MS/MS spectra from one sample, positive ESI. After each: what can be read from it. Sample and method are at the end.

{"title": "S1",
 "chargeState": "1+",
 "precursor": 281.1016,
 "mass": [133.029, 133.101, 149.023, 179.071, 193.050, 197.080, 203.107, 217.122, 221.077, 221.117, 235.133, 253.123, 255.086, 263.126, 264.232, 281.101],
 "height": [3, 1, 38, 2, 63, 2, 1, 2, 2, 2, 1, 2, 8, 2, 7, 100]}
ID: Ion formula probably C14H17O6+. Estimated probability 0.64. Elutes at 7.9 min.
Peak formulas, by exact mass: 133.029: C8H5O2+; 149.023: C8H5O3+; 193.050: C10H9O4+ (C4H8O2 lost); 255.086: C12H15O6+ (C2H2 lost); 281.101: C14H17O6+ (precursor)
Ranked candidates for C14H16O6 [M+H]+: O=C1OCCOCCOCCOC(=O)c2cccc1c2: 26%; O=C1OCCOCCOCCOC(=O)c2ccccc21 (in silico): 3%; something else: 71%

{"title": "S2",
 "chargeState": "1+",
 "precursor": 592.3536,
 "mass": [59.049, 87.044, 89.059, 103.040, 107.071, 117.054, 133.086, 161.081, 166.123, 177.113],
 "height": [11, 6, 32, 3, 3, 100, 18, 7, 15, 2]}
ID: [M+NH4]+ of C25H50O14, probably COC(=O)COCCOCCOCCOCCOCCOCCOCCOCCOCCOCCOCCO. Likely class: Carboxylic acids and derivatives. Estimated probability 0.73. Elutes at 7.5 min.
Peak formulas, by exact mass: 59.049: C3H7O+; 87.044: C4H7O2+; 89.059: C4H9O2+ (*CCOCCO); 117.054: C5H9O3+; 133.086: C6H13O3+ (*CCOCCOCCO); 161.081: C7H13O4+; 166.123: C10H16NO+
Ranked candidates for C25H50O14 [M+NH4]+: COC(=O)COCCOCCOCCOCCOCCOCCOCCOCCOCCOCCOCCO: 73%; something else: 27%

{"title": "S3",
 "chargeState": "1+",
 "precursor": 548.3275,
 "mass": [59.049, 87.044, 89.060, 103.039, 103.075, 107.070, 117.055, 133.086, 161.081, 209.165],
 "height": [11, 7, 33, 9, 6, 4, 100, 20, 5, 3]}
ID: [M+NH4]+ of C23H46O13, probably COC(=O)COCCOCCOCCOCCOCCOCCOCCOCCOCCOCCO. Likely class: Carboxylic acids and derivatives. Estimated probability 0.72. Elutes at 7.8 min.
Peak formulas, by exact mass: 59.049: C3H7O+; 87.044: C4H7O2+; 89.060: C4H9O2+ (*CCOCCO); 103.039: C4H7O3+; 103.075: C5H11O2+; 117.055: C5H9O3+; 133.086: C6H13O3+ (*CCOCCOCCO); 161.081: C7H13O4+
Ranked candidates for C23H46O13 [M+NH4]+: COC(=O)COCCOCCOCCOCCOCCOCCOCCOCCOCCOCCO: 72%; O=C(O)CCOCCOCCOCCOCCOCCOCCOCCOCCOCCOCCO: 4%; something else: 24%

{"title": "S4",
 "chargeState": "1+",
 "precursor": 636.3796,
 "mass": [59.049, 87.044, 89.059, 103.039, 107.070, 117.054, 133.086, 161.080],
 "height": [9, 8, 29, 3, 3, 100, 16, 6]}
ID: [M+NH4]+ of C27H54O15, probably COC(=O)COCCOCCOCCOCCOCCOCCOCCOCCOCCOCCOCCOCCO. Likely class: Carboxylic acids and derivatives. Estimated probability 0.74. Elutes at 7.9 min.
Peak formulas, by exact mass: 59.049: C3H7O+; 87.044: C4H7O2+; 89.059: C4H9O2+ (*CCOCCO); 117.054: C5H9O3+; 133.086: C6H13O3+ (*CCOCCOCCO); 161.080: C7H13O4+
Ranked candidates for C27H54O15 [M+NH4]+: COC(=O)COCCOCCOCCOCCOCCOCCOCCOCCOCCOCCOCCOCCO: 74%; O=C(O)CCOCCOCCOCCOCCOCCOCCOCCOCCOCCOCCOCCOCCO: 6%; something else: 20%

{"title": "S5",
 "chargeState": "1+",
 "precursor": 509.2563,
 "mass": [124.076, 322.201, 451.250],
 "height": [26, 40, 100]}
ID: Tentatively COC(=O)COCCOCCOCCOCCOCCOCCOCCOCCOCCO (C21H42O12, [M+Na]+). Likely class: Carboxylic acids and derivatives. Another ion of the same compound would help confirm this. Estimated probability 0.58. Elutes at 7.4 min.
Peak formulas, by exact mass: 451.250: C19H40NaO10+ (C2H2O2 lost)

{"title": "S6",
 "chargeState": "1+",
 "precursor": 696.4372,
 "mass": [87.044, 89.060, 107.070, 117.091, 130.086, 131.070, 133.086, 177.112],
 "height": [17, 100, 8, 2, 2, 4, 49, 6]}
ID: [M+NH4]+ of C30H62O16, probably HO-PEG15-OH, OCCOCCOCCOCCOCCOCCOCCOCCOCCOCCOCCOCCOCCOCCOCCO. Estimated probability 0.89. Elutes at 7.8 min.
Peak formulas, by exact mass: 87.044: C4H7O2+; 89.060: C4H9O2+ (*CCOCCO); 107.070: C4H11O3+ (*OCCOCCO); 131.070: C6H11O3+; 133.086: C6H13O3+ (*CCOCCOCCO); 177.112: C8H17O4+ (*CCOCCOCCOCCO)
Ranked candidates for C30H62O16 [M+NH4]+: HO-PEG15-OH, OCCOCCOCCOCCOCCOCCOCCOCCOCCOCCOCCOCCOCCOCCOCCO: 89%; something else: 11%

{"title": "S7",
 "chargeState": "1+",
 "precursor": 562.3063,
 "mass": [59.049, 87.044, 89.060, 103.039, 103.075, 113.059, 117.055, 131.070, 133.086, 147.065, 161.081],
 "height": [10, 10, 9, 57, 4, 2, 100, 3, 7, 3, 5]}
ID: Tentatively COC(=O)COCCOCCOCCOCCOCCOCCOCCOCCOCCOCC(=O)O (C23H44O14, [M+NH4]+). Likely class: Carboxylic acids and derivatives. Estimated probability 0.63. Elutes at 7.9 min.
Peak formulas, by exact mass: 59.049: C3H7O+; 87.044: C4H7O2+; 89.060: C4H9O2+; 103.039: C4H7O3+; 103.075: C5H11O2+; 117.055: C5H9O3+; 133.086: C6H13O3+; 161.081: C7H13O4+
Ranked candidates for C23H44O14 [M+NH4]+: COC(=O)COCCOCCOCCOCCOCCOCCOCCOCCOCCOCC(=O)O: 63%; something else: 37%

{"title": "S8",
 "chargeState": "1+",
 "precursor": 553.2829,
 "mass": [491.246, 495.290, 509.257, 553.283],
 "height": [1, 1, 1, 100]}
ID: Tentatively COC(=O)COCCOCCOCCOCCOCCOCCOCCOCCOCCOCCO (C23H46O13, [M+Na]+). Likely class: Carboxylic acids and derivatives. Another ion of the same compound would help confirm this. Estimated probability 0.69. Elutes at 7.7 min.
Peak formulas, by exact mass: 491.246: C21H40NaO11+ (C2H6O2 lost); 509.257: C21H42NaO12+ (C2H4O lost); 553.283: C23H46NaO13+ (precursor)

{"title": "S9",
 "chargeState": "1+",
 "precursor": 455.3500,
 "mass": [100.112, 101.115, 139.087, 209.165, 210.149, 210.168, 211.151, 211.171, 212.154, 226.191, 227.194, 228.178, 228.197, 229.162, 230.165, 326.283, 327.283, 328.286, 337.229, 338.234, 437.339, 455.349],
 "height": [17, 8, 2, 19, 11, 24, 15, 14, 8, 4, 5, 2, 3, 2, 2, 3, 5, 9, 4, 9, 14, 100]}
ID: Ion formula probably C24H45N4O4+. The selected precursor is its M+2 isotope peak. Elutes at 7.1 min.

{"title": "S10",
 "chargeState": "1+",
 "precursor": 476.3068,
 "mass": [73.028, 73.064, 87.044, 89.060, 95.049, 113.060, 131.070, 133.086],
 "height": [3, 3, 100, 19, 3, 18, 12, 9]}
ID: [M+NH4]+ of C20H42O11, probably decaethylene glycol, OCCOCCOCCOCCOCCOCCOCCOCCOCCOCCO. Likely class: Organooxygen compounds. Estimated probability 0.72. Elutes at 7.3 min.
Peak formulas, by exact mass: 87.044: C4H7O2+; 89.060: C4H9O2+ (*CCOCCO); 113.060: C6H9O2+; 131.070: C6H11O3+; 133.086: C6H13O3+ (*CCOCCOCCO)
Ranked candidates for C20H42O11 [M+NH4]+: decaethylene glycol, OCCOCCOCCOCCOCCOCCOCCOCCOCCOCCO: 72%; COC(COCCOCCOCCOCCOCCOCCOCCOCCO)OC: 3%; something else: 25%

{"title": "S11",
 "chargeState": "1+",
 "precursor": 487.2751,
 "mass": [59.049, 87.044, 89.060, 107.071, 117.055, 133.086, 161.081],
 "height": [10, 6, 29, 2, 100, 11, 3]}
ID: Tentatively COC(=O)COCCOCCOCCOCCOCCOCCOCCOCCOCCO (C21H42O12, [M+H]+). Estimated probability 0.63. Elutes at 7.4 min.
Peak formulas, by exact mass: 59.049: C3H7O+; 87.044: C4H7O2+; 89.060: C4H9O2+; 117.055: C5H9O3+; 133.086: C6H13O3+
Ranked candidates for C21H42O12 [M+H]+: COC(=O)COCCOCCOCCOCCOCCOCCOCCOCCOCCO: 63%; O=C(O)CCOCCOCCOCCOCCOCCOCCOCCOCCOCCO: 7%; something else: 30%

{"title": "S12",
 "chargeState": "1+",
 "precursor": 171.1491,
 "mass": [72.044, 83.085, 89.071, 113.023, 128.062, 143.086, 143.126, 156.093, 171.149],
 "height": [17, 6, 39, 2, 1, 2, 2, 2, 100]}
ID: C9H19N2O+; most likely C9H18N2O as [M+H]+. No structure assigned. Estimated probability 0.89. Elutes at 7.8 min.
Peak formulas, by exact mass: 72.044: C3H6NO+ (C6H13N lost); 83.085: C6H11+ (C3H8N2O lost); 89.071: C3H9N2O+ (C6H10 lost); 171.149: C9H19N2O+ (precursor)
Ranked candidates for C9H18N2O [M+H]+: 3-Cyclohexyl-1,1-dimethylurea, CN(C)C(=O)NC1CCCCC1: 27%; something else: 73%

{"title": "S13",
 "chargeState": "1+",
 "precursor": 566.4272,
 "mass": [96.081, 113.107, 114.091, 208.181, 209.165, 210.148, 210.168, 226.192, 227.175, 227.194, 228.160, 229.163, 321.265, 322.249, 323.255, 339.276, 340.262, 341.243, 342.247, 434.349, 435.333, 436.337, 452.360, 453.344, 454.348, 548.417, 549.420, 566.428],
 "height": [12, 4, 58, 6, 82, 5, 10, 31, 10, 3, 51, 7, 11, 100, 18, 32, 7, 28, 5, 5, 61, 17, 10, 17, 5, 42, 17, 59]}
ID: Ion formula probably C30H56N5O5+. Estimated probability 0.64. Elutes at 7.3 min.
Peak formulas, by exact mass: 96.081: C6H10N+; 114.091: C6H12NO+; 208.181: C12H22N3+; 209.165: C12H21N2O+; 210.148: C12H20NO2+; 226.192: C12H24N3O+; 227.175: C12H23N2O2+; 228.160: C12H22NO3+; 321.265: C18H33N4O+; 322.249: C18H32N3O2+; 339.276: C18H35N4O2+; 341.243: C18H33N2O4+; 434.349: C24H44N5O2+; 435.333: C24H43N4O3+; 452.360: C24H46N5O3+; 453.344: C24H45N4O4+; 548.417: C30H54N5O4+ (H2O lost); 566.428: C30H56N5O5+ (precursor)
Ranked candidates for C30H55N5O5 [M+H]+: O=C1CCCCCNC(=O)CCCCCNC(=O)CCCCCNC(=O)CCCCCNC(=O)CCCCCN1: 11%; N#CCCCCCNC(=O)CCCCCNC(=O)CCCCCNC(=O)CCCCCNC(=O)CCCCCO (in silico): 7%; something else: 82%

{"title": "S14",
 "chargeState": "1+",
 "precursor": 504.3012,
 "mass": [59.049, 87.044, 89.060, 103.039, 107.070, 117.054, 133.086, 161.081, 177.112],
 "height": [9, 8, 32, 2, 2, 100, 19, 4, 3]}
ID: [M+NH4]+ of C21H42O12, probably COC(=O)COCCOCCOCCOCCOCCOCCOCCOCCOCCO. Likely class: Carboxylic acids and derivatives. Estimated probability 0.79. Elutes at 7.3 min.
Peak formulas, by exact mass: 59.049: C3H7O+; 87.044: C4H7O2+; 89.060: C4H9O2+ (*CCOCCO); 117.054: C5H9O3+; 133.086: C6H13O3+ (*CCOCCOCCO); 161.081: C7H13O4+
Ranked candidates for C21H42O12 [M+NH4]+: COC(=O)COCCOCCOCCOCCOCCOCCOCCOCCOCCO: 79%; something else: 21%

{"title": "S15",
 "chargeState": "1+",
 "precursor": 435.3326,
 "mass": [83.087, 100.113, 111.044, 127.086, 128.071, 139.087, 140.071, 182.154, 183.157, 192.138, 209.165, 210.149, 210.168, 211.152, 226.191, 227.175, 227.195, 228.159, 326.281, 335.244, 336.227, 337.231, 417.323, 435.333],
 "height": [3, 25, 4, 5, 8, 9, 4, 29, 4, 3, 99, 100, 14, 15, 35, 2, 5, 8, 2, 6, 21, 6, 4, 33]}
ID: C24H43N4O3+; most likely C24H42N4O3 as [M+H]+. No structure assigned. Estimated probability 0.75. Elutes at 7.0 min.
Peak formulas, by exact mass: 111.044: C6H7O2+; 127.086: C6H11N2O+; 128.071: C6H10NO2+; 139.087: C7H11N2O+; 182.154: C11H20NO+; 209.165: C12H21N2O+; 210.149: C12H20NO2+; 226.191: C12H24N3O+; 228.159: C12H22NO3+; 335.244: C18H31N4O2+; 336.227: C18H30N3O3+ (C6H13N lost); 435.333: C24H43N4O3+ (precursor)

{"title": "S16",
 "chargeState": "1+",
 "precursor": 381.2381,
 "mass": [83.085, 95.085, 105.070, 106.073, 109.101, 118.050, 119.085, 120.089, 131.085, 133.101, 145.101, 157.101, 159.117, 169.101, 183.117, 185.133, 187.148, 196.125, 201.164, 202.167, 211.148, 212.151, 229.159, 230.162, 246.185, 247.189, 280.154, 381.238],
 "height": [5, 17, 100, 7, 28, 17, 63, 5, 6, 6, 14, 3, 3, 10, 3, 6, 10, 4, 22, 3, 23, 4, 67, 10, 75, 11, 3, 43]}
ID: Candidate ion formulas, none certain: C20H33N2O5+ 0.90. If C20H33N2O5+: fragment formulas: 246.185 C16H24NO+, 229.159 C16H21O+, 201.164 C15H21+, 187.148 C14H19+, 185.133 C14H17+, 169.101 C13H13+, 145.101 C11H13+, 133.101 C10H13+, 131.085 C10H11+, 119.085 C9H11+, 118.050 C4H8NO3+, 109.101 C8H13+, 105.070 C8H9+, 95.085 C7H11+, 83.085 C6H11+. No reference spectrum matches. Elutes at 7.9 min.

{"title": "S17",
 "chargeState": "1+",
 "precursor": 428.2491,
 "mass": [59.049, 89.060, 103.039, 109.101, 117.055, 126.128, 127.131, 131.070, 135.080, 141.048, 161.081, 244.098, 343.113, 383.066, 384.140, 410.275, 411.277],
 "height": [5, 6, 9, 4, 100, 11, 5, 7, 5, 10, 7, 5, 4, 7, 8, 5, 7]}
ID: C18H38NO10+; most likely C18H34O10 as [M+NH4]+. No structure assigned. This scan alone may not settle the call. Estimated probability 0.77. Elutes at 7.6 min.
Peak formulas, by exact mass: 59.049: C3H7O+; 89.060: C4H9O2+; 103.039: C4H7O3+; 117.055: C5H9O3+; 131.070: C6H11O3+; 135.080: C9H11O+; 161.081: C7H13O4+
Ranked candidates for C18H34O10 [M+NH4]+: CCOC(=O)CCOCCOCCOCCOCCOCCOCC(=O)OC: 31%; something else: 69%

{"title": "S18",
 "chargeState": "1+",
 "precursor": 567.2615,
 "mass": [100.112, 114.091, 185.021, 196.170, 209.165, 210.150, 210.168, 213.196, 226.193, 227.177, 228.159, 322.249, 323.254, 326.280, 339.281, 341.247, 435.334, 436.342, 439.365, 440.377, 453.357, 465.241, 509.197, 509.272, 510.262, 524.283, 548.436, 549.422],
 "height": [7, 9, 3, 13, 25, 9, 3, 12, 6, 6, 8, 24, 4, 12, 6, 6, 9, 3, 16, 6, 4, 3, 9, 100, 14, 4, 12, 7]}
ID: Composition C23H44NaO14+; not identified further. Another ion of the same compound would help confirm this. Elutes at 7.9 min.

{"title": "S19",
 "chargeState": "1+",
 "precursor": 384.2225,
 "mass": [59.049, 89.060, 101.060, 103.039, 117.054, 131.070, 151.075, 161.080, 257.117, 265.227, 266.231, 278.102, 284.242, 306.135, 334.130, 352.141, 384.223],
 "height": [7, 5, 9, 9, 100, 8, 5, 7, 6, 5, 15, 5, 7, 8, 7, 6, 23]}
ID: Tentatively CCOC(=O)CCOCCOCCOCCOCCOCC(=O)OC (C16H30O9, [M+NH4]+). Estimated probability 0.57. Elutes at 7.0 min.
Peak formulas, by exact mass: 59.049: C3H7O+; 89.060: C4H9O2+; 101.060: C5H9O2+; 103.039: C4H7O3+; 117.054: C5H9O3+; 131.070: C6H11O3+; 151.075: C9H11O2+; 161.080: C7H13O4+; 384.223: C16H34NO9+ (precursor)
Ranked candidates for C16H30O9 [M+NH4]+: CCOC(=O)CCOCCOCCOCCOCCOCC(=O)OC: 57%; something else: 43%

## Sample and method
Source given for the study: environmental samples
Acquired on: Q Exactive
Preparation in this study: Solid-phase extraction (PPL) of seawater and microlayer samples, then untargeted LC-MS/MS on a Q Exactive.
Material: total organic matter
Extract: solid-phase extraction (PPL)
Setting: seaspray mesocosm
Data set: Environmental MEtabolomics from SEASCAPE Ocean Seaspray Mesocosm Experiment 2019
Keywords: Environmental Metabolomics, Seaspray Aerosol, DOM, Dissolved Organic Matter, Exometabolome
